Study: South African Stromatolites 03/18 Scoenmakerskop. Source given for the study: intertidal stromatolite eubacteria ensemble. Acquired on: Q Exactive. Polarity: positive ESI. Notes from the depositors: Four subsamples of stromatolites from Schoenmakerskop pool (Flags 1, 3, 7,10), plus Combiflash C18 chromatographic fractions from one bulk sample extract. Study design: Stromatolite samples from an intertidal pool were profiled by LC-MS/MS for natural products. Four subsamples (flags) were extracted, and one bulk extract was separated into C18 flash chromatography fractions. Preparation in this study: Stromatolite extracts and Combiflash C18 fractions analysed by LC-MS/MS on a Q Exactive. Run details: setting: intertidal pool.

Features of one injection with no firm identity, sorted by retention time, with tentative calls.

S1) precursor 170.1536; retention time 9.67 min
111.117		225 [C8H15+]
128.143		1000 [C8H18N+]
170.154		844 [C10H20NO+ (precursor)]
Ion C10H20NO+, likely [M+H]+ of C10H19NO; structure open.

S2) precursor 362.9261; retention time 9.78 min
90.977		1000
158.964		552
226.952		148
Reads as salt cluster ion (C5H5O10Na6+).

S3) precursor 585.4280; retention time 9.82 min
81.070		63 [C6H9+]
93.070		62 [C7H9+]
95.086		68 [C7H11+]
107.085		81 [C8H11+]
109.101		1000 [C8H13+]
119.086		104 [C9H11+]
121.101		129 [C9H13+]
123.117		52 [C9H15+]
127.112		100 [C8H15O+]
133.102		64 [C10H13+]
135.081		81 [C9H11O+]
135.116		78 [C10H15+]
145.101		120 [C11H13+]
147.117		98 [C11H15+]
149.097		94 [C10H13O+]
159.116		50 [C12H15+]
175.149		55 [C13H19+]
183.117		56 [C14H15+]
184.904		41
191.144		70
199.148		51 [C15H19+]
205.159		514 [C14H21O+]
221.154		122 [C14H21O2+]
366.185		50
585.432		92 [C40H57O3+ (precursor)]
Ion C40H57O3+, likely [M+H]+ of C40H56O3; structure open. Likely class: Prenol lipids.
Chance of each structure for C40H56O3 [M+H]+: CC(=O)CCCC(C)(C)C(=O)C=CC(C)=CC=CC(C)=CC=CC=C(C)C=CC=C(C)C=CC12OC1(C)CCCC2(C)C: 0.08; CC(C#CC1=C(C)CC(O)CC1(C)C)=CCCC(C)=CC=CC=C(C)C=CC=C(C)C=CC12OC1(C)CC(O)CC2(C)C: 0.07; capsanthin, CC(C=CC=C(C)C=CC(=O)C1(C)CC(O)CC1(C)C)=CC=CC=C(C)C=CC=C(C)C=CC1=C(C)CC(O)CC1(C)C: 0.05; other: 0.80

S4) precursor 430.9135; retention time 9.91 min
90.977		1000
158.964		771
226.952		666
Reads as salt cluster ion (C6H6O12Na7+).

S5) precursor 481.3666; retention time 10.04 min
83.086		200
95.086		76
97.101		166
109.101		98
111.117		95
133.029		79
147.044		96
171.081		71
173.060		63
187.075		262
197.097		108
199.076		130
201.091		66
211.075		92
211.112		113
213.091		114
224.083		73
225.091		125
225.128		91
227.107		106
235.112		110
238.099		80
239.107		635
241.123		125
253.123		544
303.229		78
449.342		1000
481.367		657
Mass differences fit CH4O to 449.342. Tentative formulas, best first: C32H49O3+ (100% of fragment height). Under C32H49O3+: assigned ions: 449.342 C31H45O2+, 253.123 C17H17O2+, 241.123 C16H17O2+, 239.107 C16H15O2+, 235.112 C17H15O+, 227.107 C15H15O2+, 225.128 C16H17O+, 225.091 C15H13O2+, 213.091 C14H13O2+, 211.112 C15H15O+, 211.075 C14H11O2+, 201.091 C13H13O2+, 199.076 C13H11O2+, 197.097 C14H13O+, 187.075 C12H11O2+, 173.060 C11H9O2+, 171.081 C12H11O+, 147.044 C9H7O2+, 133.029 C8H5O2+, 111.117 C8H15+, 109.101 C8H13+, 97.101 C7H13+, 95.086 C7H11+, 83.086 C6H11+.

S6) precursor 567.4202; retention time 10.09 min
81.070		76 [C6H9+]
93.070		83 [C7H9+]
95.086		154 [C7H11+]
105.070		96 [C8H9+]
107.086		97 [C8H11+]
109.101		1000 [C8H13+]
119.086		99 [C9H11+]
121.101		124 [C9H13+]
123.117		113 [C9H15+]
127.112		79 [C8H15O+]
133.101		81 [C10H13+]
145.101		115 [C11H13+]
147.117		65 [C11H15+]
157.101		75 [C12H13+]
159.117		41 [C12H15+]
165.127		176 [C11H17O+]
171.117		45 [C13H15+]
183.116		52 [C14H15+]
207.138		133 [C13H19O2+]
209.133		78 [C16H17+]
226.953		53
295.896		56
567.421		52 [C40H55O2+ (precursor)]
Ion formula C40H55O2+; adduct and structure open. Likely class: Prenol lipids. This scan alone may not settle the call.

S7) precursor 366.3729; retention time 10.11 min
81.070		312 [C6H9+]
83.086		507 [C6H11+]
85.101		161 [C6H13+]
86.060		68 [C4H8NO+]
93.070		121 [C7H9+]
95.086		305 [C7H11+]
97.065		169 [C6H9O+]
97.101		391 [C7H13+]
100.076		109 [C5H10NO+]
107.086		157 [C8H11+]
109.101		267 [C8H13+]
111.080		146 [C7H11O+]
111.117		255 [C8H15+]
114.091		214 [C6H12NO+]
121.101		195 [C9H13+]
123.117		110 [C9H15+]
125.096		107 [C8H13O+]
135.117		252 [C10H15+]
139.111		90 [C9H15O+]
142.122		68 [C8H16NO+]
149.133		204 [C11H17+]
153.127		64 [C10H17O+]
163.148		134 [C12H19+]
177.163		72 [C13H21+]
184.889		105
331.336		273 [C24H43+]
349.348		383 [C24H45O+]
366.374		1000 [C24H48NO+ (precursor)]
Ion C24H48NO+, likely [M+H]+ of C24H47NO; structure open. Likely class: Fatty Acyls.

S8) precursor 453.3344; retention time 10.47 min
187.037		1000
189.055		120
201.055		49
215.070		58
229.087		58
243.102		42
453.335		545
Tentative formulas, best first: C23H50O6P+ (93% of fragment height).

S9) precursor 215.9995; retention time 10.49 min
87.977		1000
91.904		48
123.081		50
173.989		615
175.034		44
Mass differences fit C2H2O to 173.989.

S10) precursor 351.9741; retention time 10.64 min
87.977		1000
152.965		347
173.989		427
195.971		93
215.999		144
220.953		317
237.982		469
Reads as inorganic or metal-containing ion.

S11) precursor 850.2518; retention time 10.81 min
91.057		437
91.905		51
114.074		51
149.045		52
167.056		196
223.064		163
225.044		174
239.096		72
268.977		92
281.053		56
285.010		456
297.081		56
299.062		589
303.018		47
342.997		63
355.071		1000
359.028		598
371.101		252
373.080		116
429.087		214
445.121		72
Reads as siloxane background ion.

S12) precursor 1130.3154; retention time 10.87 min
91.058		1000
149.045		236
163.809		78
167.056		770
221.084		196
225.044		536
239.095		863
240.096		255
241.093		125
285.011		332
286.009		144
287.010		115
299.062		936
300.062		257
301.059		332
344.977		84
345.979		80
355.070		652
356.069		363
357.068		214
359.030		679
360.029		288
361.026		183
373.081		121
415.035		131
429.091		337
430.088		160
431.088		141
Reads as siloxane background ion.

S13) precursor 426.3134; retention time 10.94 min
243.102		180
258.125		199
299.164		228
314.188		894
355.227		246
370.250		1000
Mass differences fit C4H8 to 370.250. Tentative formulas, best first: C24H45NO3P+ (80% of fragment height).

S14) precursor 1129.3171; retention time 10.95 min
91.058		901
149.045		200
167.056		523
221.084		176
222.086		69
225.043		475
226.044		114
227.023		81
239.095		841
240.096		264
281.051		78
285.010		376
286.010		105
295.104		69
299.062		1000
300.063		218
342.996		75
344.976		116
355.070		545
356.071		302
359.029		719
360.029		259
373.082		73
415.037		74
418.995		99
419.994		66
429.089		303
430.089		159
Reads as siloxane background ion.

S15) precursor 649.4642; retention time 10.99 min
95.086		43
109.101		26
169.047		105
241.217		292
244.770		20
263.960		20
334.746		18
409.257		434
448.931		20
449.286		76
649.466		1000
Low-mass fragments fit 109.101 C8H13+, 95.086 C7H11+. Tentative formulas, best first: C36H66NaO8+ (77% of fragment height).

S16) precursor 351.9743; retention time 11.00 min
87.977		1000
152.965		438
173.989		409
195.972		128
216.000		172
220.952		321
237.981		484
Reads as inorganic or metal-containing ion.

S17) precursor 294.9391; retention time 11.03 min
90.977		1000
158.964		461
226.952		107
Reads as inorganic or metal-containing ion.

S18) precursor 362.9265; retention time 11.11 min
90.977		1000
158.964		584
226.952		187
Reads as inorganic or metal-containing ion.

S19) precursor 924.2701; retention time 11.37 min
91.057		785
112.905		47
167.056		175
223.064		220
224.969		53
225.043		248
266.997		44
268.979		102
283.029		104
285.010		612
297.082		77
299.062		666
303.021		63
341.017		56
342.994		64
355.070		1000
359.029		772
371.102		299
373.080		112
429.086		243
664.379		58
Reads as siloxane background ion.
